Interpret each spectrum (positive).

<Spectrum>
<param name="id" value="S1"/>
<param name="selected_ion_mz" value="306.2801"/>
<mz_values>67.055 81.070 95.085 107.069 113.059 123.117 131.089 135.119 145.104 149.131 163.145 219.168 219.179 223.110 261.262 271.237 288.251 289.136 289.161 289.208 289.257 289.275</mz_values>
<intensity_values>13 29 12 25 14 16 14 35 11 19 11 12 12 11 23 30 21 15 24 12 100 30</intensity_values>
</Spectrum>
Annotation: By mass alone: 123.117 C9H15+, 81.070 C6H9+, 67.055 C5H7+. No confident formula. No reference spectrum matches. Retention 2.5 min.

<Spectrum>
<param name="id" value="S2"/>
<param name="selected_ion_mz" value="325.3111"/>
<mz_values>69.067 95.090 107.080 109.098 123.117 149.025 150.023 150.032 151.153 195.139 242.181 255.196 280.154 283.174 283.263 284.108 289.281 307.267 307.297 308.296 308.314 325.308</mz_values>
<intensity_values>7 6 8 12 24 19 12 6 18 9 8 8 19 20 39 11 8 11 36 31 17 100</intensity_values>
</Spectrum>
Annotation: Tentative composition C21H41O2+. Retention 2.5 min.

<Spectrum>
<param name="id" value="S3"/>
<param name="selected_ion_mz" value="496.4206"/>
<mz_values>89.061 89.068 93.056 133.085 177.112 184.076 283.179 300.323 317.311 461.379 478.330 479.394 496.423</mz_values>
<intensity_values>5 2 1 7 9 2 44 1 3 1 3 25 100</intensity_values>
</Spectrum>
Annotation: Ion C26H58NO7+, likely [M+NH4]+ of C26H54O7; structure open. This scan alone may not settle the call. Estimated probability 0.92. Retention 2.5 min.
Assigned peaks: 479.394 C26H55O7+ (loss of NH3); 496.423 precursor
Possible structures for C26H54O7 [M+NH4]+ (probability): 3,6,9,12,15,18-Hexaoxadotriacontan-1-ol, CCCCCCCCCCCCCCOCCOCCOCCOCCOCCOCCO 0.30; CCCCCCCCCCCCC(C)OCCOCCOCCOCCOCCOCCO (in silico) 0.06; not listed 0.64

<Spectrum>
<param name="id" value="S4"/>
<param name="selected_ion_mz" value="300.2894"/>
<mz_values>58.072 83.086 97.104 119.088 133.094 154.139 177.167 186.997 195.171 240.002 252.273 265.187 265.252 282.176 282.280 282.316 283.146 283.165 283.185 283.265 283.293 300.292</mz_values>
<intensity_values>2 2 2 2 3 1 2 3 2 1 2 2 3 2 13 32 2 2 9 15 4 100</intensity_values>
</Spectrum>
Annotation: Composition C18H38NO2+; not identified further. Retention 2.5 min.

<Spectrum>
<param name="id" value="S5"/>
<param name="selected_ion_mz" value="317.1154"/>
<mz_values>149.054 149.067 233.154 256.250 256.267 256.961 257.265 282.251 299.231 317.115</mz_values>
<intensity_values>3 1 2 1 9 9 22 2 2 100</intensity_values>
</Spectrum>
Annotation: Tentative composition C21H17O3+. May be an in-source fragment. Retention 2.5 min.

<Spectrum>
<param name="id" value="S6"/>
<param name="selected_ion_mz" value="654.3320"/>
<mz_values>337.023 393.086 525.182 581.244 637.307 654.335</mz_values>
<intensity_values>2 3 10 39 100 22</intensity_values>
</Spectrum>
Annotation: Tentative composition C33H54NO8P2+. Estimated probability 0.51. Retention 2.5 min.
Assigned peaks: 525.182 C25H35O8P2+; 581.244 C29H43O8P2+ (loss of C4H11N); 637.307 C33H51O8P2+ (loss of NH3); 654.335 precursor
Possible structures for C33H50O8P2 [M+NH4]+ (probability): CC(C)(C)c1ccc(OP2(=O)OCC3(CO2)COP(=O)(Oc2ccc(C(C)(C)C)cc2C(C)(C)C)OC3)c(C(C)(C)C)c1 0.38; not listed 0.62

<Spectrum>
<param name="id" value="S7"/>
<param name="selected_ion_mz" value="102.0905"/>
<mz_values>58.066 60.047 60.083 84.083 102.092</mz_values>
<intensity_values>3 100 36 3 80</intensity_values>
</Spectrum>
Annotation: Tentative composition C5H12NO+. Retention 2.6 min.

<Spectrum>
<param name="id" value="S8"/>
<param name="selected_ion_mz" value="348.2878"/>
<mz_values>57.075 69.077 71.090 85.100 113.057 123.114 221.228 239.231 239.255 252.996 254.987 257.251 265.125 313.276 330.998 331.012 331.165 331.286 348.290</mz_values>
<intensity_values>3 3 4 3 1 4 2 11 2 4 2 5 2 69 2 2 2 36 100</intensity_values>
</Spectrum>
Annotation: Tentatively the lipid NAE 18:1 (C20H39NO2, [M+Na]+). Another ion of the same compound would help confirm this. Estimated probability 0.69. Retention 2.6 min.
Assigned peaks: 85.100 C6H13+; 348.290 precursor

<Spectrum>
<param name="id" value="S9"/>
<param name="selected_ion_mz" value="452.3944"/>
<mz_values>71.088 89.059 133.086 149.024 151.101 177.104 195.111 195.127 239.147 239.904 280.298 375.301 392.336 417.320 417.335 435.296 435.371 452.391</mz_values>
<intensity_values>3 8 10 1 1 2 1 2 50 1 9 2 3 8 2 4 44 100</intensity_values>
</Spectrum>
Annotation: Tentatively CCCCCCCCCCCCCCOCCOCCOCCOCCOCCO or a related isomer (C24H50O6, [M+NH4]+). Estimated probability 0.51. Retention 2.6 min.
Assigned peaks: 239.147 C10H23O6+; 392.336 C21H46NO5+ (loss of C3H8O); 435.371 C24H51O6+ (loss of NH3); 452.391 precursor
Possible structures for C24H50O6 [M+NH4]+ (probability): CCCCCCCCCCCCCCOCCOCCOCCOCCOCCO 0.43; CCCCCCCCCCCCC(C)OCCOCCOCCOCCOCCO (in silico) 0.05; not listed 0.52

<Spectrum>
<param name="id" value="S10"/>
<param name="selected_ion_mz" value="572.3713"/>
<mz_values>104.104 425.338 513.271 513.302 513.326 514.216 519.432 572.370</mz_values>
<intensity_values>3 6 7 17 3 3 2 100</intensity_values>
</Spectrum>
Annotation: Composition C28H56NNaO7P+; not identified further. This scan alone may not settle the call. Retention 2.6 min.

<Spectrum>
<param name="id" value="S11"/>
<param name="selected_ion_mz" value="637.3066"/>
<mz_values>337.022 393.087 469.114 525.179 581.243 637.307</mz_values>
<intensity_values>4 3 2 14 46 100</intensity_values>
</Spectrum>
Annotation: Tentative composition C33H51O8P2+. Another ion of the same compound would help confirm this. Estimated probability 0.71. Retention 2.6 min.
Assigned peaks: 393.087 C15H23O8P2+; 469.114 C21H27O8P2+; 525.179 C25H35O8P2+; 581.243 C29H43O8P2+ (loss of C4H8); 637.307 precursor

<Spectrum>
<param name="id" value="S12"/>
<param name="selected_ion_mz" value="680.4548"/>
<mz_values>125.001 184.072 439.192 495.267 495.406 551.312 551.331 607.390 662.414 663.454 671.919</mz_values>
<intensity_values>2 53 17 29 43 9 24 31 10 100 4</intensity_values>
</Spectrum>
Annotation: Tentative composition C34H67NO10P+. This scan alone may not settle the call. Estimated probability 0.57. Retention 2.6 min.
Assigned peaks: 184.072 C5H15NO4P+; 495.267 C23H44O9P+; 495.406 C30H55O5+; 551.331 C27H52O9P+

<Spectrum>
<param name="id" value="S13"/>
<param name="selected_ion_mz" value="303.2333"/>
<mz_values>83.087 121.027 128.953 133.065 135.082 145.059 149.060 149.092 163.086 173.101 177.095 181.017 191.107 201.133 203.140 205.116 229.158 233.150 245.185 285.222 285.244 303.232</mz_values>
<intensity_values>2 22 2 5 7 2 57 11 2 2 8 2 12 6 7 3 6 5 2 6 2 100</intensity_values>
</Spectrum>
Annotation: Tentative composition C20H31O2+. This scan alone may not settle the call. Estimated probability 0.84. Retention 2.6 min.
Assigned peaks: 121.027 C7H5O2+; 133.065 C9H9O+; 149.060 C9H9O2+; 191.107 C12H15O2+; 229.158 C16H21O+ (loss of C4H10O); 285.222 C20H29O+ (loss of H2O); 303.232 precursor

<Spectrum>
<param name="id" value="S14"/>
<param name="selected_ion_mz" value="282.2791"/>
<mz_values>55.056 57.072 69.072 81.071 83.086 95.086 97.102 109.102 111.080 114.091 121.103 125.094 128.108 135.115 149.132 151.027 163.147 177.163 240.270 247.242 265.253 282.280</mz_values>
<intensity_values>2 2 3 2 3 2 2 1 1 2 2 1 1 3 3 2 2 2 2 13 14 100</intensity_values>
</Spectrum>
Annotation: Tentatively the lipid FA 18:1 amide (C18H35NO, [M+H]+). Estimated probability 0.54. Retention 2.7 min.
Assigned peaks: 83.086 C6H11+; 95.086 C7H11+; 97.102 C7H13+; 109.102 C8H13+; 111.080 C7H11O+; 114.091 C6H12NO+; 128.108 C7H14NO+; 149.132 C11H17+; 240.270 C16H34N+ (loss of C2H2O); 247.242 C18H31+ (loss of H2O + NH3); 265.253 C18H33O+ (loss of NH3); 282.280 precursor

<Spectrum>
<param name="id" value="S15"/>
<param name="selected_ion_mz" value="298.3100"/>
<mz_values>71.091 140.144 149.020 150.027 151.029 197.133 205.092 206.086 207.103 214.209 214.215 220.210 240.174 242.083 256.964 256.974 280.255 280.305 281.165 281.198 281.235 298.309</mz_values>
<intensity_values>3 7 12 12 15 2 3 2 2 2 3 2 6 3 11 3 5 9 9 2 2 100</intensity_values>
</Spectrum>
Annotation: Tentative composition C19H40NO+. Retention 2.8 min.

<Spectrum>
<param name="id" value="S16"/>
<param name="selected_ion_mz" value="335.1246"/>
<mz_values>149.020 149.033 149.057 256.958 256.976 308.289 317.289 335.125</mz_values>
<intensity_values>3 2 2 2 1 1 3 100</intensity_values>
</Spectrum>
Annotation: Tentative composition C19H20NaO4+. This scan alone may not settle the call. Retention 2.8 min.

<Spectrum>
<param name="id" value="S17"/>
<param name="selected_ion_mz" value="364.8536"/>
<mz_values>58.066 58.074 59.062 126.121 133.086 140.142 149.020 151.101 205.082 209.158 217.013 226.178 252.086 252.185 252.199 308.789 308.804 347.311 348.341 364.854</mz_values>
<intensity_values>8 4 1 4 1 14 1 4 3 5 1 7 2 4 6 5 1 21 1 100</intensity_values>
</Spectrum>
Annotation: Precursor loses C4H8 to 308.789. By mass alone: 140.142 C9H18N+, 58.066 C3H8N+. No confident formula. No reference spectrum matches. Retention 2.8 min.

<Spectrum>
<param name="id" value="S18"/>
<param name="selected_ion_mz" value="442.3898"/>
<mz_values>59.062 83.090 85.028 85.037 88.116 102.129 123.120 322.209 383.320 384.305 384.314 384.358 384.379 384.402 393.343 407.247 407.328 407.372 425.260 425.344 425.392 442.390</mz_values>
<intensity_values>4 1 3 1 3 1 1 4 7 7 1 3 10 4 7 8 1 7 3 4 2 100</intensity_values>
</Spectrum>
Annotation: Tentative composition C26H52NO4+. Retention 2.8 min.

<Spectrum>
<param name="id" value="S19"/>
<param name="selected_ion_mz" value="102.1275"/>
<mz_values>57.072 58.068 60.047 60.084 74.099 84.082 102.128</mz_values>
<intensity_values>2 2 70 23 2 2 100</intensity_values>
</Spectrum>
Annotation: Tentative composition C6H16N+. Retention 2.8 min.

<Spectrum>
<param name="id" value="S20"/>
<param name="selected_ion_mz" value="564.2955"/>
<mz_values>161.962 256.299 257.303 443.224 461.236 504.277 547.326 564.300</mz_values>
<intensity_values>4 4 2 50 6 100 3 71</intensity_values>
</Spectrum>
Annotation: Tentative formulas, best first: C33H42NO7+ (76% of fragment height). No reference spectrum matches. Retention 2.9 min.

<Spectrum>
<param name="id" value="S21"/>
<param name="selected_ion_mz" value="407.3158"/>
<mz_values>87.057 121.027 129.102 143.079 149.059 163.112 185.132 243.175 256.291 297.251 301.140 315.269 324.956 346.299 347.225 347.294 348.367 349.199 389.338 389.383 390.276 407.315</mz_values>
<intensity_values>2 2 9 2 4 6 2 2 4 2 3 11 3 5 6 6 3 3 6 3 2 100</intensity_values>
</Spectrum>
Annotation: Precursor loses C2H4O2 to 347.294. No confident formula. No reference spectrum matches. Retention 2.9 min.

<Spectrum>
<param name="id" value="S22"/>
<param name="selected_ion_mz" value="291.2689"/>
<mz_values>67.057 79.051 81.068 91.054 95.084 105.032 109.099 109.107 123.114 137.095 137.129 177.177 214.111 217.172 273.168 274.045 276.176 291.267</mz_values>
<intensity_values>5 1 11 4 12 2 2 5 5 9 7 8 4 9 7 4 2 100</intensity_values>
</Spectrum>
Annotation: Composition C20H35O+; not identified further. Retention 2.9 min.

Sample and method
Species: Mus musculus
Strain: C57BL/6
Time: 24 weeks of age
Material: dorsal root ganglia
Treatment: control diet
Title: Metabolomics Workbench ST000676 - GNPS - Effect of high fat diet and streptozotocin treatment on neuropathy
